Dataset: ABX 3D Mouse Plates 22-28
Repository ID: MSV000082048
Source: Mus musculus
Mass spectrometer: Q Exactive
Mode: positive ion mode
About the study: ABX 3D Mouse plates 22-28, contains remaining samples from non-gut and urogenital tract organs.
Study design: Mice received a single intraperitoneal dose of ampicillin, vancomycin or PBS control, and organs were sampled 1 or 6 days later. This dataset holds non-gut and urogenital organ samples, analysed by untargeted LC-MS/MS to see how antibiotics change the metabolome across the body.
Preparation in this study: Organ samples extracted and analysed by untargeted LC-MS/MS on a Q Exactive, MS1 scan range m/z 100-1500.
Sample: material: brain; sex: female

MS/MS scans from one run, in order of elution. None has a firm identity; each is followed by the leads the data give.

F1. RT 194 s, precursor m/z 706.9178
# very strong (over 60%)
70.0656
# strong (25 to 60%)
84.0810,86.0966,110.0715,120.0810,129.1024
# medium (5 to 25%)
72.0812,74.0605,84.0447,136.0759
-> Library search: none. No formula scored well. Small ions: 136.0759 C8H10NO+, 129.1024 C6H13N2O+, 120.0810 C8H10N+, 110.0715 C5H8N3+, 86.0966 C5H12N+, 84.0810 C5H10N+, 84.0447 C4H6NO+, 74.0605 C3H8NO+, 72.0812 C4H10N+, 70.0656 C4H8N+. Commonly read as 136.0759 (tyrosine immonium), 120.0810 (phenylalanine immonium), 110.0715 (histidine immonium), though other structures fit.

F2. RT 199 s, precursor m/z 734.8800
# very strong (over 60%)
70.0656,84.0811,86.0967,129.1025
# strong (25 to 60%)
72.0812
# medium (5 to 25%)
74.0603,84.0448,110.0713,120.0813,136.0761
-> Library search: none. No formula scored well. Small ions: 136.0761 C8H10NO+, 129.1025 C6H13N2O+, 120.0813 C8H10N+, 110.0713 C5H8N3+, 86.0967 C5H12N+, 84.0811 C5H10N+, 84.0448 C4H6NO+, 74.0603 C3H8NO+, 72.0812 C4H10N+, 70.0656 C4H8N+. Commonly read as 136.0761 (tyrosine immonium), 110.0713 (histidine immonium), 86.0967 (leucine or isoleucine immonium), though other structures fit.

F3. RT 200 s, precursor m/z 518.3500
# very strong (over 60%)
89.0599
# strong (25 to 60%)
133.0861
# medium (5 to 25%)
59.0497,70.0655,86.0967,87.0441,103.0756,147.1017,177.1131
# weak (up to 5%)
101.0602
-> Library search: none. Ranked ion formulas (unconfirmed): C30H48NO6+ (score 0.20, explains 78%). Small ions: 147.1017 C7H15O3+, 133.0861 C6H13O3+, 103.0756 C5H11O2+, 89.0599 C4H9O2+, 87.0441 C4H7O2+, 86.0967 C5H12N+, 70.0655 C4H8N+, 59.0497 C3H7O+. Commonly read as 133.0861 (polyethylene glycol unit), 89.0599 (polyethylene glycol unit), though other structures fit.

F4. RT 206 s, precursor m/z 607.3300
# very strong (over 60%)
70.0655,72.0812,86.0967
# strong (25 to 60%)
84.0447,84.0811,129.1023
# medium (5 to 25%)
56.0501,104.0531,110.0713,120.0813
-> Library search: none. No formula scored well. Small ions: 129.1023 C6H13N2O+, 120.0813 C8H10N+, 110.0713 C5H8N3+, 86.0967 C5H12N+, 84.0811 C5H10N+, 84.0447 C4H6NO+, 72.0812 C4H10N+, 70.0655 C4H8N+, 56.0501 C3H6N+. Commonly read as 120.0813 (phenylalanine immonium), 110.0713 (histidine immonium), 86.0967 (leucine or isoleucine immonium), though other structures fit.

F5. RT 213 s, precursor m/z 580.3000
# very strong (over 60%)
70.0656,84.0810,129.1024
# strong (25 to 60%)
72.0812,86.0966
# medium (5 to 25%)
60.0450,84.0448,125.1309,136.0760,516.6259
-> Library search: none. No formula scored well. Small ions: 136.0760 C8H10NO+, 129.1024 C6H13N2O+, 86.0966 C5H12N+, 84.0810 C5H10N+, 84.0448 C4H6NO+, 72.0812 C4H10N+, 70.0656 C4H8N+, 60.0450 C2H6NO+. Commonly read as 86.0966 (leucine or isoleucine immonium), 84.0810 (lysine or pipecolate immonium), 70.0656 (proline immonium), though other structures fit.

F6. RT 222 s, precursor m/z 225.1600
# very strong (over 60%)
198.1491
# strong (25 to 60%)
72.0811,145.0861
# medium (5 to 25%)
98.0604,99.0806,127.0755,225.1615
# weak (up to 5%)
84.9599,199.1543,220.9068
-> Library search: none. Ranked ion formulas (unconfirmed): C12H21N2O2+ (score 0.79, explains 72%). Assuming C12H21N2O2+: fragments: 198.1491 C11H20NO2+, 127.0755 C7H11O2+, 99.0806 C6H11O+, 98.0604 C5H8NO+, 72.0811 C4H10N+. Losses from the precursor: HCN to 198.1491.

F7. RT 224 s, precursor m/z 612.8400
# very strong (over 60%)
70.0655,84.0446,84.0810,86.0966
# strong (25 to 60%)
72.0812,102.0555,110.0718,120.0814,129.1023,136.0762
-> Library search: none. No formula scored well. Small ions: 136.0762 C8H10NO+, 129.1023 C6H13N2O+, 120.0814 C8H10N+, 102.0555 C4H8NO2+, 86.0966 C5H12N+, 84.0810 C5H10N+, 84.0446 C4H6NO+, 72.0812 C4H10N+, 70.0655 C4H8N+. Commonly read as 136.0762 (tyrosine immonium), 120.0814 (phenylalanine immonium), 86.0966 (leucine or isoleucine immonium), though other structures fit.

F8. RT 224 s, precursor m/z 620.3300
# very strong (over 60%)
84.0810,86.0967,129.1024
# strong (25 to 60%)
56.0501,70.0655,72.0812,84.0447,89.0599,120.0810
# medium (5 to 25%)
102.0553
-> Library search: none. Ranked ion formulas (unconfirmed): C30H46N5O9+ (score 0.19, explains 92%). Small ions: 129.1024 C6H13N2O+, 120.0810 C8H10N+, 102.0553 C4H8NO2+, 89.0599 C4H9O2+, 86.0967 C5H12N+, 84.0810 C5H10N+, 84.0447 C4H6NO+, 72.0812 C4H10N+, 70.0655 C4H8N+, 56.0501 C3H6N+. Commonly read as 120.0810 (phenylalanine immonium), 89.0599 (polyethylene glycol unit), 86.0967 (leucine or isoleucine immonium), though other structures fit.

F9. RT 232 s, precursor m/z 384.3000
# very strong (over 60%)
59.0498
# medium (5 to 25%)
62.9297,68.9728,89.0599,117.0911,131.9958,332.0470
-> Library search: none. No formula scored well. Small ions: 117.0911 C6H13O2+, 89.0599 C4H9O2+, 59.0498 C3H7O+.

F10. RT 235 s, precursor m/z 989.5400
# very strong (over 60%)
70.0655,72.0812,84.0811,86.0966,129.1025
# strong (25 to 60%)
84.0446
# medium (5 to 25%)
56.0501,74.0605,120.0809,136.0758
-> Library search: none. No formula scored well. Small ions: 136.0758 C8H10NO+, 129.1025 C6H13N2O+, 120.0809 C8H10N+, 86.0966 C5H12N+, 84.0811 C5H10N+, 84.0446 C4H6NO+, 74.0605 C3H8NO+, 72.0812 C4H10N+, 70.0655 C4H8N+, 56.0501 C3H6N+. Commonly read as 136.0758 (tyrosine immonium), 120.0809 (phenylalanine immonium), 86.0966 (leucine or isoleucine immonium), though other structures fit.

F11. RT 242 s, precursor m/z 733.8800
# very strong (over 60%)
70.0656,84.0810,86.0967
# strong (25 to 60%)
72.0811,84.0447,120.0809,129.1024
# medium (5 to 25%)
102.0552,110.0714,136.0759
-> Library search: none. No formula scored well. Small ions: 136.0759 C8H10NO+, 129.1024 C6H13N2O+, 120.0809 C8H10N+, 110.0714 C5H8N3+, 102.0552 C4H8NO2+, 86.0967 C5H12N+, 84.0810 C5H10N+, 84.0447 C4H6NO+, 72.0811 C4H10N+, 70.0656 C4H8N+. Commonly read as 136.0759 (tyrosine immonium), 120.0809 (phenylalanine immonium), 110.0714 (histidine immonium), though other structures fit.

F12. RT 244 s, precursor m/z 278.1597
# very strong (over 60%)
81.0702 [C6H9+]
# medium (5 to 25%)
201.1122 [C10H17O4+ loss of C2H7NO2],237.1114,255.8796
-> Best ion formula, uncertain: C12H24NO6+.

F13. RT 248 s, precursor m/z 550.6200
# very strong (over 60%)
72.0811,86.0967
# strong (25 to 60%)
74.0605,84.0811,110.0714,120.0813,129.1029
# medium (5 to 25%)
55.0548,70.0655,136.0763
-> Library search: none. No formula scored well. Small ions: 136.0763 C8H10NO+, 129.1029 C6H13N2O+, 120.0813 C8H10N+, 110.0714 C5H8N3+, 86.0967 C5H12N+, 84.0811 C5H10N+, 74.0605 C3H8NO+, 72.0811 C4H10N+, 70.0655 C4H8N+, 55.0548 C4H7+. Commonly read as 120.0813 (phenylalanine immonium), 110.0714 (histidine immonium), 86.0967 (leucine or isoleucine immonium), though other structures fit.

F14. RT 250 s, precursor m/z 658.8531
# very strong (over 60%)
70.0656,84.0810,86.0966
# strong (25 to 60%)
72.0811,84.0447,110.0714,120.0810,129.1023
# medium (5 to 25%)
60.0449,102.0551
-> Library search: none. No formula scored well. Small ions: 129.1023 C6H13N2O+, 120.0810 C8H10N+, 110.0714 C5H8N3+, 102.0551 C4H8NO2+, 86.0966 C5H12N+, 84.0810 C5H10N+, 84.0447 C4H6NO+, 72.0811 C4H10N+, 70.0656 C4H8N+, 60.0449 C2H6NO+. Commonly read as 120.0810 (phenylalanine immonium), 110.0714 (histidine immonium), 86.0966 (leucine or isoleucine immonium), though other structures fit.

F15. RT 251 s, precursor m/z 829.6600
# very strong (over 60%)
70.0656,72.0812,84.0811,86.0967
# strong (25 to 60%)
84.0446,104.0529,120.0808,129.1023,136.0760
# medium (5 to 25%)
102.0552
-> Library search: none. No formula scored well. Small ions: 136.0760 C8H10NO+, 129.1023 C6H13N2O+, 120.0808 C8H10N+, 102.0552 C4H8NO2+, 86.0967 C5H12N+, 84.0811 C5H10N+, 84.0446 C4H6NO+, 72.0812 C4H10N+, 70.0656 C4H8N+. Commonly read as 136.0760 (tyrosine immonium), 120.0808 (phenylalanine immonium), 86.0967 (leucine or isoleucine immonium), though other structures fit.

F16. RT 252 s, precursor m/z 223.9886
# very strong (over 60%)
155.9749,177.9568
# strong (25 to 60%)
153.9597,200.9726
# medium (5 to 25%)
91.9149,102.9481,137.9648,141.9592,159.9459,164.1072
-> Likely inorganic or metal-containing ion.

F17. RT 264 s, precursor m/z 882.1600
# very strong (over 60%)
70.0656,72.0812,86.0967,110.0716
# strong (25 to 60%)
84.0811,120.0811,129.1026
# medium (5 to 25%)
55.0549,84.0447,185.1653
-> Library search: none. No formula scored well. Small ions: 129.1026 C6H13N2O+, 120.0811 C8H10N+, 110.0716 C5H8N3+, 86.0967 C5H12N+, 84.0811 C5H10N+, 84.0447 C4H6NO+, 72.0812 C4H10N+, 70.0656 C4H8N+, 55.0549 C4H7+. Commonly read as 120.0811 (phenylalanine immonium), 110.0716 (histidine immonium), 86.0967 (leucine or isoleucine immonium), though other structures fit.

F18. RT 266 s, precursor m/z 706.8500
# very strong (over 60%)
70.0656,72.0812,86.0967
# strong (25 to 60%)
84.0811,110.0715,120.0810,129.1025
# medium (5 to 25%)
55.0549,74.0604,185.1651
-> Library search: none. No formula scored well. Small ions: 129.1025 C6H13N2O+, 120.0810 C8H10N+, 110.0715 C5H8N3+, 86.0967 C5H12N+, 84.0811 C5H10N+, 74.0604 C3H8NO+, 72.0812 C4H10N+, 70.0656 C4H8N+, 55.0549 C4H7+. Commonly read as 120.0810 (phenylalanine immonium), 110.0715 (histidine immonium), 86.0967 (leucine or isoleucine immonium), though other structures fit.

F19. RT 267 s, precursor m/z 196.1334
# very strong (over 60%)
113.9640,136.1124 [C9H14N+ loss of C2H4O2]
# strong (25 to 60%)
109.1014 [C8H13+ loss of C3H5NO2],131.9747
# medium (5 to 25%)
72.9376,94.0654 [C6H8N+],95.0858 [C7H11+],119.0859 [C9H11+ loss of C2H7NO2],134.0967 [C9H12N+ loss of C2H6O2],196.1340 [C11H18NO2+ precursor]
-> The ion is C11H18NO2+.

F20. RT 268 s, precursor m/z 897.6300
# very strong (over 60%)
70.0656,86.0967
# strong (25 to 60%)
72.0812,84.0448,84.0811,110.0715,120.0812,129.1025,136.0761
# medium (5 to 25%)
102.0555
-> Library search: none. No formula scored well. Small ions: 136.0761 C8H10NO+, 129.1025 C6H13N2O+, 120.0812 C8H10N+, 110.0715 C5H8N3+, 102.0555 C4H8NO2+, 86.0967 C5H12N+, 84.0811 C5H10N+, 84.0448 C4H6NO+, 72.0812 C4H10N+, 70.0656 C4H8N+. Commonly read as 136.0761 (tyrosine immonium), 120.0812 (phenylalanine immonium), 110.0715 (histidine immonium), though other structures fit.

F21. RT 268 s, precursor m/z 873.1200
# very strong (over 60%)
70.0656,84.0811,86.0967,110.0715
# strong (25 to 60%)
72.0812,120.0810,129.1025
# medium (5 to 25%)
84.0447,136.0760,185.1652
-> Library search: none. No formula scored well. Small ions: 136.0760 C8H10NO+, 129.1025 C6H13N2O+, 120.0810 C8H10N+, 110.0715 C5H8N3+, 86.0967 C5H12N+, 84.0811 C5H10N+, 84.0447 C4H6NO+, 72.0812 C4H10N+, 70.0656 C4H8N+. Commonly read as 120.0810 (phenylalanine immonium), 110.0715 (histidine immonium), 86.0967 (leucine or isoleucine immonium), though other structures fit.

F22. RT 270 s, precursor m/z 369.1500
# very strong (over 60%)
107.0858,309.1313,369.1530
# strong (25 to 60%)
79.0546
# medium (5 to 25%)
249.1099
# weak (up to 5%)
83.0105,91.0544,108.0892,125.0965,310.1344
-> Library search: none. No formula scored well. Small ions: 107.0858 C8H11+, 79.0546 C6H7+.

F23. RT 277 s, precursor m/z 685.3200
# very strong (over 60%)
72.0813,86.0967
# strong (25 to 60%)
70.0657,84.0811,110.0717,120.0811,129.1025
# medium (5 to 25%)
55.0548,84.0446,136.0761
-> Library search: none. No formula scored well. Small ions: 136.0761 C8H10NO+, 129.1025 C6H13N2O+, 120.0811 C8H10N+, 110.0717 C5H8N3+, 86.0967 C5H12N+, 84.0811 C5H10N+, 84.0446 C4H6NO+, 72.0813 C4H10N+, 70.0657 C4H8N+, 55.0548 C4H7+. Commonly read as 136.0761 (tyrosine immonium), 120.0811 (phenylalanine immonium), 110.0717 (histidine immonium), though other structures fit.

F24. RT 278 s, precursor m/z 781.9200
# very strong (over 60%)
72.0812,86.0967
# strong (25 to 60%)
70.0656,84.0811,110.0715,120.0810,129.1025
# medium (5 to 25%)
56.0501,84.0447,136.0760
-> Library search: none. No formula scored well. Small ions: 136.0760 C8H10NO+, 129.1025 C6H13N2O+, 120.0810 C8H10N+, 110.0715 C5H8N3+, 86.0967 C5H12N+, 84.0811 C5H10N+, 84.0447 C4H6NO+, 72.0812 C4H10N+, 70.0656 C4H8N+, 56.0501 C3H6N+. Commonly read as 136.0760 (tyrosine immonium), 120.0810 (phenylalanine immonium), 110.0715 (histidine immonium), though other structures fit.

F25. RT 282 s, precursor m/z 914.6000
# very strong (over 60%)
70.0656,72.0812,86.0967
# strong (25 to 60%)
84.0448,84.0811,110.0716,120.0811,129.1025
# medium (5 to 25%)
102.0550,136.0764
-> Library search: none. No formula scored well. Small ions: 136.0764 C8H10NO+, 129.1025 C6H13N2O+, 120.0811 C8H10N+, 110.0716 C5H8N3+, 102.0550 C4H8NO2+, 86.0967 C5H12N+, 84.0811 C5H10N+, 84.0448 C4H6NO+, 72.0812 C4H10N+, 70.0656 C4H8N+. Commonly read as 136.0764 (tyrosine immonium), 120.0811 (phenylalanine immonium), 110.0716 (histidine immonium), though other structures fit.

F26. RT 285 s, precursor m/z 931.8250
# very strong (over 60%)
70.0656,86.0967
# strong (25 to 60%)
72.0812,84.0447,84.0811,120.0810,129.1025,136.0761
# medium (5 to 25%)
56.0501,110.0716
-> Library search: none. No formula scored well. Small ions: 136.0761 C8H10NO+, 129.1025 C6H13N2O+, 120.0810 C8H10N+, 110.0716 C5H8N3+, 86.0967 C5H12N+, 84.0811 C5H10N+, 84.0447 C4H6NO+, 72.0812 C4H10N+, 70.0656 C4H8N+, 56.0501 C3H6N+. Commonly read as 136.0761 (tyrosine immonium), 120.0810 (phenylalanine immonium), 110.0716 (histidine immonium), though other structures fit.

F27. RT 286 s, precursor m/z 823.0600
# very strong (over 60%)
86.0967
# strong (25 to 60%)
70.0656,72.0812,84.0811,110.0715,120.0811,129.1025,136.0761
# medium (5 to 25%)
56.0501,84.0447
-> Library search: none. No formula scored well. Small ions: 136.0761 C8H10NO+, 129.1025 C6H13N2O+, 120.0811 C8H10N+, 110.0715 C5H8N3+, 86.0967 C5H12N+, 84.0811 C5H10N+, 84.0447 C4H6NO+, 72.0812 C4H10N+, 70.0656 C4H8N+, 56.0501 C3H6N+. Commonly read as 136.0761 (tyrosine immonium), 120.0811 (phenylalanine immonium), 110.0715 (histidine immonium), though other structures fit.

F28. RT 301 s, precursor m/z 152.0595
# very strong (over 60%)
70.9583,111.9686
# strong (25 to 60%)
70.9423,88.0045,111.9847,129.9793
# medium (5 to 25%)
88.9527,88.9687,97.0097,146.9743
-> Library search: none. No formula scored well.

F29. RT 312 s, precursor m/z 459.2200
# very strong (over 60%)
131.0858 [C10H11+]
# strong (25 to 60%)
145.1017 [C11H13+],159.1171 [C12H15+],173.0964 [C12H13O+]
# medium (5 to 25%)
91.0546 [C7H7+ benzyl/tropylium],105.0701 [C8H9+ from *CCc1ccccc1],117.0702 [C9H9+],129.0700 [C10H9+],219.1389 [C14H19O2+]
# weak (up to 5%)
132.0893
-> Likely pobilukast, O=C(O)CCSC(c1ccccc1CCCCCCCCc1ccccc1)C(O)C(=O)O (C26H34O5S, [M+H]+).
Candidates for C26H34O5S [M+H]+, with the chance of each: pobilukast, O=C(O)CCSC(c1ccccc1CCCCCCCCc1ccccc1)C(O)C(=O)O (78%); other (22%)

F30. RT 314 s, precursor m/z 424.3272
# very strong (over 60%)
57.0341 [C3H5O+]
# strong (25 to 60%)
59.0497 [C3H7O+],157.1227 [C9H17O2+]
# medium (5 to 25%)
99.0806 [C6H11O+],115.0757 [C6H11O2+],117.0916 [C6H13O2+]
# weak (up to 5%)
81.0702,101.0964,215.1640
-> Tentatively C=CCOCC(C)OCC(C)OCC(C)OCC(C)OCC(C)OCC(C)O (C21H42O7, [M+NH4]+). Class: Organooxygen compounds.
Candidates for C21H42O7 [M+NH4]+, with the chance of each: C=CCOCC(C)OCC(C)OCC(C)OCC(C)OCC(C)OCC(C)O (62%); C=CCOC(C)COC(C)COC(C)COC(C)COC(C)COC(C)CO (in silico) (3%); other (35%)
